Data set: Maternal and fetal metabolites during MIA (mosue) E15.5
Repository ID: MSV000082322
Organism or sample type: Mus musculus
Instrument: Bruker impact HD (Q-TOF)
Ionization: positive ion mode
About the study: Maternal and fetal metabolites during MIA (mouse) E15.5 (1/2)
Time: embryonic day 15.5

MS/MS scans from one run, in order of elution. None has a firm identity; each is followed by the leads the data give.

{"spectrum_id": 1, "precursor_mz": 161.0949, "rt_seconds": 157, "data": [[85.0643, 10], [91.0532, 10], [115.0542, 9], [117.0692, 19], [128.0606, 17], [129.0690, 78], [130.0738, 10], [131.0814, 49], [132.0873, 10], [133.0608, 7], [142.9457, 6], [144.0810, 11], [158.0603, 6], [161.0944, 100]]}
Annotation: Tentative composition C11H13O+. The call may need more than this one scan. (p = 0.68).
Possible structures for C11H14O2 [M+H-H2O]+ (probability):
  0.06 4-methoxy-1,2,3,4-tetrahydronaphthalen-1-ol, COC1CCC(O)c2ccccc21
  0.04 1-(methoxymethyl)-2,3-dihydroinden-1-ol, COCC1(O)CCc2ccccc21
  0.90 other
Assigned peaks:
  161.0944 C11H13O+ precursor
  129.0690 C10H9+ loss of CH4O
  128.0606 C10H8+•
  117.0692 C9H9+ loss of C2H4O
  115.0542 C9H7+ loss of C2H6O
  91.0532 C7H7+ loss of C4H6O
  85.0643 C5H9O+ loss of C6H4

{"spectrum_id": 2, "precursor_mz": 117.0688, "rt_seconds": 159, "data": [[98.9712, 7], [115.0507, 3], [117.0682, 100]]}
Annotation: Composition C9H9+; not identified further. A better scan would help confirm this.

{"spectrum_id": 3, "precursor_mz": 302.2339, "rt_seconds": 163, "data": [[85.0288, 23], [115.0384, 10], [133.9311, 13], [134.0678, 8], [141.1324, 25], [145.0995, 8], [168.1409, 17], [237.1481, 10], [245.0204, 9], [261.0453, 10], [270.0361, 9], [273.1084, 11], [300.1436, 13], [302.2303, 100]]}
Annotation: Low-mass fragments fit 115.0384 C5H7O3+, 85.0288 C4H5O2+.

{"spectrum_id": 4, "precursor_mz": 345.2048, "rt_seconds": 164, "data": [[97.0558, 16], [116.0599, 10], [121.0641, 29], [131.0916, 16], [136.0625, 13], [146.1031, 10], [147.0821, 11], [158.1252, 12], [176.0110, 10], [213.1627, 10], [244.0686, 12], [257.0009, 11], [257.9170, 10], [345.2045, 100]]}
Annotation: Precursor loses C5H8O4 to 213.1627.

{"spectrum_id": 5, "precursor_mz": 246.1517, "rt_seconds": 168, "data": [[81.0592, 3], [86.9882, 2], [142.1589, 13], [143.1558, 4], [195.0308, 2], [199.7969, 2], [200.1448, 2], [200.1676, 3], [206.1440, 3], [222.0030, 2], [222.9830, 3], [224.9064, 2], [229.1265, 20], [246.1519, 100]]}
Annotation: Tentative composition C12H24NO2S+. A better scan would help confirm this.

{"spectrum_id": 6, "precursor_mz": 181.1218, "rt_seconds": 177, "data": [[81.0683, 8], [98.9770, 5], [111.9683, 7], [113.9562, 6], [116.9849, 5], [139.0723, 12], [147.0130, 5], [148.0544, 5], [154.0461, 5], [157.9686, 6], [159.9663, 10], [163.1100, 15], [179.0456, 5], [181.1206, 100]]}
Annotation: C11H17O2+; most likely C11H16O2 as [M+H]+. No structure assigned.

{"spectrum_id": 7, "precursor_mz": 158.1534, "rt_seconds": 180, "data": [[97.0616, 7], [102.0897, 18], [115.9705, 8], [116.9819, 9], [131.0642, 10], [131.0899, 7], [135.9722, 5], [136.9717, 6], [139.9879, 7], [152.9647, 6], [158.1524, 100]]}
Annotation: Tentative composition C9H20NO+.

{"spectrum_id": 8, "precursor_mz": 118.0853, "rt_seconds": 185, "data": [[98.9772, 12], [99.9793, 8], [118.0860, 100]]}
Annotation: Tentative composition C5H12NO2+. A better scan would help confirm this.

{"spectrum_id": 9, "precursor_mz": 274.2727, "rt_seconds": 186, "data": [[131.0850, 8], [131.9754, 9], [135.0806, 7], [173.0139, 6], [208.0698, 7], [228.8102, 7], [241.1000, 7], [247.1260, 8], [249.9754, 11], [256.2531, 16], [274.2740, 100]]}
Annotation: Tentative composition C16H36NO2+. A better scan would help confirm this.

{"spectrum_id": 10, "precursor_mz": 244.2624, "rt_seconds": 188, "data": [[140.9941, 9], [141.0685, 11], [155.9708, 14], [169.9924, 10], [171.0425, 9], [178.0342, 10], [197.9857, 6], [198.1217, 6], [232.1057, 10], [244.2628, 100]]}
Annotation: Tentative composition C15H34NO+.

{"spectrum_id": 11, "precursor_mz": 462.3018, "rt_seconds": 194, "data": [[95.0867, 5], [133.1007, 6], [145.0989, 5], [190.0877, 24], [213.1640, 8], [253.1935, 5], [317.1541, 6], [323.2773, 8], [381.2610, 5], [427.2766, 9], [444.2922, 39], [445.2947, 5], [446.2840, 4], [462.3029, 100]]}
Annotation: Tentative composition C27H44NO3S+. (p = 0.50).
Assigned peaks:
  462.3029 C27H44NO3S+ precursor
  446.2840 C27H42O3S+•
  444.2922 C27H42NO2S+ loss of H2O
  381.2610 C26H37S+ loss of CH7NO3
  317.1541 C19H25O2S+
  253.1935 C19H25+
  213.1640 C16H21+
  190.0877 C8H16NO2S+
  133.1007 C10H13+

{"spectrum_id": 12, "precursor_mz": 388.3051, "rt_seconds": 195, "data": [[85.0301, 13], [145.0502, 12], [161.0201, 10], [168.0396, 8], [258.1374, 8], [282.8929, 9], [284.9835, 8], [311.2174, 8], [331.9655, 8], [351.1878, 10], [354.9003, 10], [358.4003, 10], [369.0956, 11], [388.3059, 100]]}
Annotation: Tentative composition C21H42NO5+.

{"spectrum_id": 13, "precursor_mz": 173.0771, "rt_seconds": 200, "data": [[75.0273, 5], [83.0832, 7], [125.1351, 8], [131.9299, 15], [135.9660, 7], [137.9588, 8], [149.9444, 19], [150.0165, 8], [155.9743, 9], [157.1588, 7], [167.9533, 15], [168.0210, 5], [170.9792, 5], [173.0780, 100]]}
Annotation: No confident match or formula.

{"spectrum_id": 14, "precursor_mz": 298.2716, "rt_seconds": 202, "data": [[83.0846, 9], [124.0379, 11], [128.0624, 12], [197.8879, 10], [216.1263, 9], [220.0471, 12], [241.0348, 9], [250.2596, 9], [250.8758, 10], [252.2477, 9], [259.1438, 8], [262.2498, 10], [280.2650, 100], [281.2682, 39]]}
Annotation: Tentative composition C18H36NO2+. A better scan would help confirm this.

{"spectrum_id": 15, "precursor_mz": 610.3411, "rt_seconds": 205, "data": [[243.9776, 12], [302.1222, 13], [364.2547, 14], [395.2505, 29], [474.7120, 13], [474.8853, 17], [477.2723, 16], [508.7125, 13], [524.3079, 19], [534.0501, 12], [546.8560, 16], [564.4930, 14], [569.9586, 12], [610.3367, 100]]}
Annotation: Tentative composition C27H49N5NaO9+. This ion alone may not settle the call.

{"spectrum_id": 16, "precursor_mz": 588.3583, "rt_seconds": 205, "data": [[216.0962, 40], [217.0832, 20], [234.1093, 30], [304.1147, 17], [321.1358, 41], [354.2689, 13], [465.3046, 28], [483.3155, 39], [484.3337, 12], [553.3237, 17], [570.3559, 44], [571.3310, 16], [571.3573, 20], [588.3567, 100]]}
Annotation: C27H50N5O9+; most likely C27H49N5O9 as [M+H]+. No structure assigned. A better scan would help confirm this. (p = 0.74).
Assigned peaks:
  588.3567 C27H50N5O9+ precursor
  571.3310 C27H47N4O9+ loss of NH3
  553.3237 C27H45N4O8+ loss of H2O + NH3
  483.3155 C24H43N4O6+
  354.2689 C14H36N5O5+
  321.1358 C23H17N2+
  217.0832 C11H11N3O2+•
  216.0962 C8H14N3O4+

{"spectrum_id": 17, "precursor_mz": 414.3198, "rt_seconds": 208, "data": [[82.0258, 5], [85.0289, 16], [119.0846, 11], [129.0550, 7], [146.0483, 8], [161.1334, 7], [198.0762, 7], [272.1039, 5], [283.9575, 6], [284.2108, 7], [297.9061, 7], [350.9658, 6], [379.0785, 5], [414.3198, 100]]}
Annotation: Low-mass fragments fit 119.0846 C9H11+, 85.0289 C4H5O2+.

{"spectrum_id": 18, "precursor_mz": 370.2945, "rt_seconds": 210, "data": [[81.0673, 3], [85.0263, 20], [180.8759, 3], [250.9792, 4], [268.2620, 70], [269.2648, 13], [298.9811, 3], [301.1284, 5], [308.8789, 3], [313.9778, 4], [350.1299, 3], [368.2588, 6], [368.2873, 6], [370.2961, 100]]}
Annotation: Tentative composition C21H40NO4+. (p = 0.81).
Assigned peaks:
  370.2961 C21H40NO4+ precursor
  268.2620 C17H34NO+

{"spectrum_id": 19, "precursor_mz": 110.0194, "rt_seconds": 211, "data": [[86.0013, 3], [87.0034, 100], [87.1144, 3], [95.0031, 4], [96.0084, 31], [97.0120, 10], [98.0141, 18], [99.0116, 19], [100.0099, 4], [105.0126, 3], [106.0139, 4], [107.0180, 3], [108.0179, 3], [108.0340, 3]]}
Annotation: Reads as magnesium adduct ion (MgC2H7O2Na+). A better scan would help confirm this. (p = 0.80)

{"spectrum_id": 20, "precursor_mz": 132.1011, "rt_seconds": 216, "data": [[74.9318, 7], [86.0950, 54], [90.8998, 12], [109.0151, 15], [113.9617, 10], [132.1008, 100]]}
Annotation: C6H14NO2+; most likely C6H13NO2 as [M+H]+. No structure assigned. Likely class: Carboxylic acids and derivatives. (p = 0.85).
Possible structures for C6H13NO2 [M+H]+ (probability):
  0.25 Isoleucine, CCC(C)C(N)C(=O)O
  0.04 Leucine, CC(C)CC(N)C(=O)O
  0.71 other
Assigned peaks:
  132.1008 C6H14NO2+ precursor
  86.0950 C5H12N+ loss of CH2O2

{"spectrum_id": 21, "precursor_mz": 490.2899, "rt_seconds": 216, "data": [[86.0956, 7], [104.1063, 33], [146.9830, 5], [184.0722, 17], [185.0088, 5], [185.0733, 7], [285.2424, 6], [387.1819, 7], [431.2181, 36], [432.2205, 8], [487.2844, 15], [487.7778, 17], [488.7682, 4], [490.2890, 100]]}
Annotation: Composition C22H46NNaO7P+; not identified further.

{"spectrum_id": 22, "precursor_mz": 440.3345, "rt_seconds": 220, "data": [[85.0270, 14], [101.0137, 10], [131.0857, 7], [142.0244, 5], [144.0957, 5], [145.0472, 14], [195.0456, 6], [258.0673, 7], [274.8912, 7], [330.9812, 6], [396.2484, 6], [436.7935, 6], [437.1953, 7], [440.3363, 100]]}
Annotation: Tentative composition C25H46NO5+. A better scan would help confirm this.

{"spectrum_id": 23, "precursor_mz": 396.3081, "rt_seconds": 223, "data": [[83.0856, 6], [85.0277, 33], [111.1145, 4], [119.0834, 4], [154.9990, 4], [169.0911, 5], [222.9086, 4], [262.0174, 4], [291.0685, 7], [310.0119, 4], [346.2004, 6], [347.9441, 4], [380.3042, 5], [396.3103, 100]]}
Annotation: Tentative composition C23H42NO4+. A better scan would help confirm this.

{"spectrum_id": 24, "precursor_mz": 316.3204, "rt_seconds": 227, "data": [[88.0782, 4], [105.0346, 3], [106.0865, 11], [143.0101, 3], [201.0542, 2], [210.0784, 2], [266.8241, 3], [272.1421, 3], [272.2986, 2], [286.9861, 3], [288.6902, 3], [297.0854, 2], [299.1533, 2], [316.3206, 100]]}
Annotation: Tentative composition C19H42NO2+.

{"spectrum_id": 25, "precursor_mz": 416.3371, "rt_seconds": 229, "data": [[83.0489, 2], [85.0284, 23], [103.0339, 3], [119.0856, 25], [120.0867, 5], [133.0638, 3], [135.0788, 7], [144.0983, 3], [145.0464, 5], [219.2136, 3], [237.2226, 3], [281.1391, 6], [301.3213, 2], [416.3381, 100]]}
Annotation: Tentative formulas, best first: C23H46NO5+ 0.56. If C23H46NO5+: peaks explained: 135.0788 C9H11O+, 133.0638 C9H9O+, 119.0856 C9H11+, 85.0284 C4H5O2+, 83.0489 C5H7O+.

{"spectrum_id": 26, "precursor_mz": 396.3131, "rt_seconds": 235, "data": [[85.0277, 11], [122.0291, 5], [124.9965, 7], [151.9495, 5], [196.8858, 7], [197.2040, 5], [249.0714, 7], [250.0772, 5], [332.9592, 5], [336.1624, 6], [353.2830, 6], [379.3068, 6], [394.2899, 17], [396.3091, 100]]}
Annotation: Low-mass fragments fit 85.0277 C4H5O2+.

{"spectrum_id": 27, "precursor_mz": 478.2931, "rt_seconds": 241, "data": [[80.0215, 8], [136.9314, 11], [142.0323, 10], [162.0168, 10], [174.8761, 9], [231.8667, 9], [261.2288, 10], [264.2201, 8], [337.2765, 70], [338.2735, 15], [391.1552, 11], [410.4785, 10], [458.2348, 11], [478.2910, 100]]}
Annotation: Tentative composition C23H45NO7P+.

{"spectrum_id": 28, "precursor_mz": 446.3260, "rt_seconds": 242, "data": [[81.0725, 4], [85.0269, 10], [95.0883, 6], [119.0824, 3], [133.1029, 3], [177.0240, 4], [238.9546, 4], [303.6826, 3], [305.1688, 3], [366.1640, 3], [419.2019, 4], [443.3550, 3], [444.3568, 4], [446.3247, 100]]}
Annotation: Tentative composition C27H44NO4+.

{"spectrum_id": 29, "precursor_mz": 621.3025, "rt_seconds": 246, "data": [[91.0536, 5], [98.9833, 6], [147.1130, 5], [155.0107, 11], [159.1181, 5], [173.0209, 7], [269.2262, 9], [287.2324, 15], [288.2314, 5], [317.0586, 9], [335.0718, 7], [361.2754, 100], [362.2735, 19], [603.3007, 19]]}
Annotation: Tentative composition C29H50O12P+. A better scan would help confirm this.
